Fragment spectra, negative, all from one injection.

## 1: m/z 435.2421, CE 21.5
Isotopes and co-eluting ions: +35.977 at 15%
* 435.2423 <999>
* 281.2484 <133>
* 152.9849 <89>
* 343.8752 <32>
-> Tentative composition C21H39O7S-. A better scan would help confirm this. RT = 227 s.
Fragment ions: 281.2484 = C18H33O2-; 435.2423 = C21H39O7S- precursor

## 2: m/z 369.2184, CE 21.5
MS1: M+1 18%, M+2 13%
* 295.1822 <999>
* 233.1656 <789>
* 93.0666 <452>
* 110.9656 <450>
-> Tentative composition C22H29N2O3-. A better scan would help confirm this. RT = 227 s.
Fragment ions: 93.0666 = C2H9N2O2-; 233.1656 = C14H21N2O-; 295.1822 = C19H23N2O-

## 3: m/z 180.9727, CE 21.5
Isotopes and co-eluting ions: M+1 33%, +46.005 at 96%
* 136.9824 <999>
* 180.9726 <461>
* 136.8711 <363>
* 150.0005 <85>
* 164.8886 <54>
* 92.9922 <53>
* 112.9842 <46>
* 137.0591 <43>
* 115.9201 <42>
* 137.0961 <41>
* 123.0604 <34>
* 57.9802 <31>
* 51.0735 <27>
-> Reads as inorganic or metal-containing ion. RT = 226 s

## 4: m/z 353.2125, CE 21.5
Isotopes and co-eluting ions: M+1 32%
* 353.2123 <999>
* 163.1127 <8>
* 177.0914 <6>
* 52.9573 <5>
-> C23H29O3-; most likely C23H30O3 as [M-H]-. No structure assigned. RT = 227 s.
Structure candidates for C23H30O3 [M-H]-, most likely first: 37% Cc1cc(C(C)(C)C)cc(Cc2cc(C(C)(C)C)cc(C=O)c2O)c1O; 63% none of these
Fragment ions: 163.1127 = C11H15O-; 177.0914 = C11H13O2-; 353.2123 = C23H29O3- precursor

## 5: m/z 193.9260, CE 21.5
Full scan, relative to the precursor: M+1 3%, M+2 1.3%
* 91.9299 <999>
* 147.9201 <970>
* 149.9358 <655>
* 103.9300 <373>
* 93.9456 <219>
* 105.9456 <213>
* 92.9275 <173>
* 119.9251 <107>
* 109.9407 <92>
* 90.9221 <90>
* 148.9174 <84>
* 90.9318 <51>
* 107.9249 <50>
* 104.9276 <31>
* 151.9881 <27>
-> Reads as inorganic or metal-containing ion. RT = 226 s

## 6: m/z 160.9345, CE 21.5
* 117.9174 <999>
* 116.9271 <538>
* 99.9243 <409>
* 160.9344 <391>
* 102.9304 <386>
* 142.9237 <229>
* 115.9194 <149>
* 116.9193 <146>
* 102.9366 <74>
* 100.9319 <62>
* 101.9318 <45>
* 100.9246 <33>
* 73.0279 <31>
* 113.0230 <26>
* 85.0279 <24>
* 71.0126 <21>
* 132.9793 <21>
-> Reads as inorganic or metal-containing ion. The spectrum may be mixed. RT = 226 s

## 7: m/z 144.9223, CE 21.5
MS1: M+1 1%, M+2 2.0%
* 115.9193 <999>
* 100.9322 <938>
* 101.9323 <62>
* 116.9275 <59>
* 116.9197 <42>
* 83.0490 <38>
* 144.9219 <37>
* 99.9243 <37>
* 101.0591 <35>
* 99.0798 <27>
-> Reads as inorganic or metal-containing ion. RT = 225 s

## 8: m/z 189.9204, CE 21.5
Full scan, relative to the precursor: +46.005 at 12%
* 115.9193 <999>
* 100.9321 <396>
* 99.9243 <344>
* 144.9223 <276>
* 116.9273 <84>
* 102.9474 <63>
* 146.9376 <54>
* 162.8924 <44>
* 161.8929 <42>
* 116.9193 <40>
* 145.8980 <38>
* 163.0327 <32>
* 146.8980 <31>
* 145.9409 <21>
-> Reads as inorganic or metal-containing ion. RT = 226 s

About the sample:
Organism: Solanum lycopersicum
Mass spectrometer: Thermo Q Exactive Plus Orbitrap
Sample: method: C30 reversed phase, negative mode; extract: isopropanol/chloroform/methanol lipid extraction; strain: Moneymaker; treatment: control (no waterlogging); material: roots; chromatography: Reversed phase; Thermo Accucore C30 (150 x 2.1mm,2.6um)
Title: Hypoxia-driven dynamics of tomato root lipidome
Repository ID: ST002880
